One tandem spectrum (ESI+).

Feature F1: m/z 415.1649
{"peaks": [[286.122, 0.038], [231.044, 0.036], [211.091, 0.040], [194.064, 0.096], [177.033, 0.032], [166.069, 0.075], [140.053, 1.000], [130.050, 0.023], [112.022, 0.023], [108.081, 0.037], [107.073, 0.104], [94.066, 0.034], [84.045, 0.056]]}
Candidate ion formulas, none certain: C17H27N4O6S+ (score 0.23, explains 95%). Collision energy 27.5.

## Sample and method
Species named by the depositors: Toxicodendron succedaneum
Acquired on: Q Exactive
Dataset: Reference metabolome of Toxicodendron succedaneum, several tissues, redundant spectra removed
